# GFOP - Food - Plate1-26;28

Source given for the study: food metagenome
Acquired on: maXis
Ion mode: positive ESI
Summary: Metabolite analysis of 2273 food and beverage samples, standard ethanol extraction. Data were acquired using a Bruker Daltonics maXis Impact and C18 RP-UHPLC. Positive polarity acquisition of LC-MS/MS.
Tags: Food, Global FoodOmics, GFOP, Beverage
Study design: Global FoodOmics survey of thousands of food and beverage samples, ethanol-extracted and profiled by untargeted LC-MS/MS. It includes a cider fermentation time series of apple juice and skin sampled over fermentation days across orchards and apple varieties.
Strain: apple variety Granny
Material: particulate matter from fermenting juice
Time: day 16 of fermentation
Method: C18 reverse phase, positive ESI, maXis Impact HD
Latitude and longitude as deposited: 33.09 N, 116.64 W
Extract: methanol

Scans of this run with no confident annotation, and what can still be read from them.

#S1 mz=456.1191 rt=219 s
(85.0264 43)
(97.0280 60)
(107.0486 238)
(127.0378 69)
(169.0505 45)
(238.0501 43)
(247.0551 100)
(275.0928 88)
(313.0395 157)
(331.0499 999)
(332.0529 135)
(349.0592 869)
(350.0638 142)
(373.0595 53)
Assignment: Unknown.

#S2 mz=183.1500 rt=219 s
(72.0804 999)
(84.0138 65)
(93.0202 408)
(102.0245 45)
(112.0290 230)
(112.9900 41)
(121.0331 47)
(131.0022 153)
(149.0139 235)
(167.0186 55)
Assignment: Tentative composition C10H19N2O+.

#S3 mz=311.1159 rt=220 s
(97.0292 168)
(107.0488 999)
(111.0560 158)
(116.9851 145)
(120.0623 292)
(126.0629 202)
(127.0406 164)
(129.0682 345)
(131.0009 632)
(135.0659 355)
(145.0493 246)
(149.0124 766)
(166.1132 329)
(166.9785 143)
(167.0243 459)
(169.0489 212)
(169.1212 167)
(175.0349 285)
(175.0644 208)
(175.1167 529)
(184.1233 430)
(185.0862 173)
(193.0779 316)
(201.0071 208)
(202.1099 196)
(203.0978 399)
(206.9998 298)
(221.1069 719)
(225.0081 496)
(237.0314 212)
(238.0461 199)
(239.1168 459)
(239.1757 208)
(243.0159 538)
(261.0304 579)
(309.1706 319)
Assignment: By mass alone: 111.0560 C5H7N2O+, 97.0292 C5H5O2+.

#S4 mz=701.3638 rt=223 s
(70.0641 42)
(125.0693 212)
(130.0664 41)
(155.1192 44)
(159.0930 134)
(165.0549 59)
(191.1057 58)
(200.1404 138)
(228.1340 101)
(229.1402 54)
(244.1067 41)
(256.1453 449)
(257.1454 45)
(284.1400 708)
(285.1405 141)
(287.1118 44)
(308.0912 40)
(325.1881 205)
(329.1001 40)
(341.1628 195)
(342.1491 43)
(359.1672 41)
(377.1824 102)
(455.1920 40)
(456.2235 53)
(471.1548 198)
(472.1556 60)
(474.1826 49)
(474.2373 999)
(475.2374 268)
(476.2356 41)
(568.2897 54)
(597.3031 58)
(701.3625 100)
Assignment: Unknown.

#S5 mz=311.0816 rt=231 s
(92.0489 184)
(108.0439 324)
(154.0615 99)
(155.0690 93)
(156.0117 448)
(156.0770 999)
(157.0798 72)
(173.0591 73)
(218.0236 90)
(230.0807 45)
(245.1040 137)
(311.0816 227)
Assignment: Likely Sulfadimethoxine, COc1cc(NS(=O)(=O)c2ccc(N)cc2)nc(OC)n1 (C12H14N4O4S, [M+H]+). Class: Benzene and substituted derivatives.
Annotated peaks: 92.0489 C6H6N+ from *c1ccc(N)cc1 | 108.0439 C6H6NO+ | 154.0615 C6H8N3O2+ from *Nc1cc(OC)nc(OC)n1 | 156.0117 C6H6NO2S+ from *S(=O)(=O)c1ccc(N)cc1 | 156.0770 C6H10N3O2+ from *Nc1cc(OC)nc(OC)n1 | 218.0236 C6H8N3O4S+ from *S(=O)(=O)Nc1cc(OC)nc(OC)n1 | 245.1040 C12H13N4O2+ (H2O2S lost) | 311.0816 precursor
Chance of each structure for C12H14N4O4S [M+H]+: Sulfadimethoxine, COc1cc(NS(=O)(=O)c2ccc(N)cc2)nc(OC)n1, p=0.79 | sulphamoprine, COc1cc(OC)nc(NS(=O)(=O)c2ccc(N)cc2)n1, p=0.09 | Sulfadoxine, COc1ncnc(NS(=O)(=O)c2ccc(N)cc2)c1OC, p=0.05 | none of these, p=0.07

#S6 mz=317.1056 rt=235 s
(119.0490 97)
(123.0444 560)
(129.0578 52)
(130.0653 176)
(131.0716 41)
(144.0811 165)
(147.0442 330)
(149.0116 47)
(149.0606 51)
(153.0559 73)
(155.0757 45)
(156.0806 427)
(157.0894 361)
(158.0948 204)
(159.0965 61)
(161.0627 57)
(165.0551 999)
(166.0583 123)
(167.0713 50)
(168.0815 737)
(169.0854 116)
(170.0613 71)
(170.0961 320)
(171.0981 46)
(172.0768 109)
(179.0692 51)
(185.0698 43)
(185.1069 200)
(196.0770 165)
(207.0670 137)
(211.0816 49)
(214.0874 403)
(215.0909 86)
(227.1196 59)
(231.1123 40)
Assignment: Reads as calcium adduct ion (CaC14H19N3O3+).

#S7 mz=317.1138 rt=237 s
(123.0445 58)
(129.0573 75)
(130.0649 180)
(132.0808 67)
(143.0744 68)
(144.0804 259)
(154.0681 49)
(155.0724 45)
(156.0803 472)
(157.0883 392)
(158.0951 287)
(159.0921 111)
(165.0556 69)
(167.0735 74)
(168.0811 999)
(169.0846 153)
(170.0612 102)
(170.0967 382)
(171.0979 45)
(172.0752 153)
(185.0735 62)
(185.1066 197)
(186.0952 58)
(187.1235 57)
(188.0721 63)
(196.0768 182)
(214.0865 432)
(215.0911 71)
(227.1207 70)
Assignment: Reads as calcium adduct ion (CaC10H21N4O5+).

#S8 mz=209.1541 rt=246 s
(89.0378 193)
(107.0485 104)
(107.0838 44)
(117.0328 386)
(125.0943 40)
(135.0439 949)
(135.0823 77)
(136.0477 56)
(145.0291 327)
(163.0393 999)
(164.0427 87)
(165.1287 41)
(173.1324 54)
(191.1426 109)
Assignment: Ion formula C13H21O2+; adduct and structure open. This scan alone may not settle the call. Much of the strong signal is not assigned to this ion.

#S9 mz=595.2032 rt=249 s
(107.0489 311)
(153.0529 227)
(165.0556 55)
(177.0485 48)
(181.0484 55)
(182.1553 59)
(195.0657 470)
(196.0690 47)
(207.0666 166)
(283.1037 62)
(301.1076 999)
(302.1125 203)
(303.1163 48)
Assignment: Tentative composition C28H35O14+.
Annotated peaks: 107.0489 C7H7O+ | 195.0657 C10H11O4+ | 283.1037 C10H19O9+ | 301.1076 C17H17O5+

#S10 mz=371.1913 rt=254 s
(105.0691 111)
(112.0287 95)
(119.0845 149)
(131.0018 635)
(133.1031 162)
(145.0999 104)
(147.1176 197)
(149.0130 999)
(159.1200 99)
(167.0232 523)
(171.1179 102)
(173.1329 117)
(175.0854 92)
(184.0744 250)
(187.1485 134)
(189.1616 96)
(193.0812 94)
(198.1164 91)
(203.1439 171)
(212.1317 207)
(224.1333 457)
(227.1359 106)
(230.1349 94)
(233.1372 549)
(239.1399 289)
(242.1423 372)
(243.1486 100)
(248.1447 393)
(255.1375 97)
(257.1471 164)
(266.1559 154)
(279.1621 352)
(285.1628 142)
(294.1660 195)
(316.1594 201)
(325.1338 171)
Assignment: By mass alone: 147.1176 C11H15+, 105.0691 C8H9+.

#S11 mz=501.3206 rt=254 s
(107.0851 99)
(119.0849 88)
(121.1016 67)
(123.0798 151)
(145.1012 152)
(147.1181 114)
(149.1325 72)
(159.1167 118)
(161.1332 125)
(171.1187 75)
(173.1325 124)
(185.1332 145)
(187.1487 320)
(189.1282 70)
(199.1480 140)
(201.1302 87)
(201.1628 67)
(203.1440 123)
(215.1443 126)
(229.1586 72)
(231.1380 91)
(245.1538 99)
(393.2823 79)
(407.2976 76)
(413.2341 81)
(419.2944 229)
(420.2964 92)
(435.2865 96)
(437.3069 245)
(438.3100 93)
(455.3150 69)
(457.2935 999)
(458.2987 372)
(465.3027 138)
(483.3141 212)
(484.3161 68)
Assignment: Likely formula C30H44O6 ([M+H]+, ion C30H45O6+).
Annotated peaks: 107.0851 C8H11+ | 119.0849 C9H11+ | 121.1016 C9H13+ | 123.0798 C8H11O+ | 145.1012 C11H13+ | 149.1325 C11H17+ | 159.1167 C12H15+ | 161.1332 C12H17+ | 173.1325 C13H17+ | 185.1332 C14H17+ | 187.1487 C14H19+ | 189.1282 C13H17O+ | 199.1480 C15H19+ | 201.1628 C15H21+ | 203.1440 C14H19O+ | 229.1586 C16H21O+ | 231.1380 C15H19O2+ | 245.1538 C16H21O2+ | 413.2341 C25H33O5+ (C5H12O lost) | 419.2944 C29H39O2+ (CH6O4 lost) | 437.3069 C29H41O3+ (CH2O2 + H2O lost) | 455.3150 C29H43O4+ (CH2O2 lost) | 457.2935 C28H41O5+ (C2H4O lost)

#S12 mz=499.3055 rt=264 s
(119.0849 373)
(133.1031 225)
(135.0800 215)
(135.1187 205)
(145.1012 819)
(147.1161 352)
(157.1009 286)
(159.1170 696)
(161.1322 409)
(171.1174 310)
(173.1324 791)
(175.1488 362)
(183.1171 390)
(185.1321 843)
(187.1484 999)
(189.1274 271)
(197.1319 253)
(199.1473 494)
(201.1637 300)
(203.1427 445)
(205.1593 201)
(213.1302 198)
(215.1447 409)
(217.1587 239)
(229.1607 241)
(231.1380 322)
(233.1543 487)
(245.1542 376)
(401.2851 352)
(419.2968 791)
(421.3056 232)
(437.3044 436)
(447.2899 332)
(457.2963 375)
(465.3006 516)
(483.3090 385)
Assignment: By mass alone: 173.1324 C13H17+, 171.1174 C13H15+, 161.1322 C12H17+, 159.1170 C12H15+, 157.1009 C12H13+, 147.1161 C11H15+, 145.1012 C11H13+, 119.0849 C9H11+. Tentative formulas, best first: C30H43O6+ (score 0.26, explains 89%).

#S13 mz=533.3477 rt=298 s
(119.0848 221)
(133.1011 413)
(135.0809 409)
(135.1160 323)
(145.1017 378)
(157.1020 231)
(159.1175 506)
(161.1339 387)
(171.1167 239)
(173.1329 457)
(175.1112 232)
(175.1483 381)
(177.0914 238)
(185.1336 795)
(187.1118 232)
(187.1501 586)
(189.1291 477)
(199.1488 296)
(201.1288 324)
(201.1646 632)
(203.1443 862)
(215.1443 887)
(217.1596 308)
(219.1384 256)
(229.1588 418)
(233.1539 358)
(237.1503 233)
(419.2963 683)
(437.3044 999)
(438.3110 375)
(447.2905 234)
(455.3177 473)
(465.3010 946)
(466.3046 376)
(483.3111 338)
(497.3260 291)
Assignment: Likely formula C31H48O7 ([M+H]+, ion C31H49O7+).
Annotated peaks: 119.0848 C9H11+ | 133.1011 C10H13+ | 135.0809 C9H11O+ | 135.1160 C10H15+ | 145.1017 C11H13+ | 157.1020 C12H13+ | 159.1175 C12H15+ | 171.1167 C13H15+ | 173.1329 C13H17+ | 175.1112 C12H15O+ | 175.1483 C13H19+ | 177.0914 C11H13O2+ | 187.1118 C13H15O+ | 199.1488 C15H19+ | 201.1646 C15H21+ | 217.1596 C15H21O+ | 219.1384 C14H19O2+ | 229.1588 C16H21O+ | 233.1539 C15H21O2+ | 419.2963 C29H39O2+ | 437.3044 C29H41O3+ (C2H8O4 lost) | 438.3110 C29H42O3+• | 447.2905 C30H39O3+ (CH10O4 lost) | 455.3177 C29H43O4+ (C2H6O3 lost) | 465.3010 C30H41O4+ (CH8O3 lost) | 483.3111 C30H43O5+ (CH6O2 lost) | 497.3260 C31H45O5+ (2 H2O lost)

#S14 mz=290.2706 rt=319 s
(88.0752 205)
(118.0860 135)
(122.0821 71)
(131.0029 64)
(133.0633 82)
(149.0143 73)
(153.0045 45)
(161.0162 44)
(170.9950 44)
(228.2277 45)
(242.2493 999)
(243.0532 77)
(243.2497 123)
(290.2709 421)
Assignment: Tentative composition C16H36NO3+. This scan alone may not settle the call.

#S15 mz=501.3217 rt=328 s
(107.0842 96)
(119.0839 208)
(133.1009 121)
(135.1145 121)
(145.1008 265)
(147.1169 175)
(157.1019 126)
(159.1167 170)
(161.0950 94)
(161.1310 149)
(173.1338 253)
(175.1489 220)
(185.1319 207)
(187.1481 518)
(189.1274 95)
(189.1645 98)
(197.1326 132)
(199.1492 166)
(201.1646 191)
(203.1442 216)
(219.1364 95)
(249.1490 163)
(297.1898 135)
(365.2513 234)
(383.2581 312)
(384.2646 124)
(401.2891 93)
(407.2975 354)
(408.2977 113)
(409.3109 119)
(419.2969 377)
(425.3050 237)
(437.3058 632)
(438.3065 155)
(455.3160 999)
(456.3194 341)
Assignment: Neutral losses: CH2O2 to 455.3160, CH2O2 + H2O to 437.3058. By mass alone: 159.1167 C12H15+, 157.1019 C12H13+, 147.1169 C11H15+, 145.1008 C11H13+, 133.1009 C10H13+.

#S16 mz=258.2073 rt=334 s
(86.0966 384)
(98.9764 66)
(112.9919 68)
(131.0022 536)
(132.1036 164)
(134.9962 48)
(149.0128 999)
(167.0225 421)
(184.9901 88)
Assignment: Tentative composition C14H28NO3+. Much of the strong signal is not assigned to this ion.
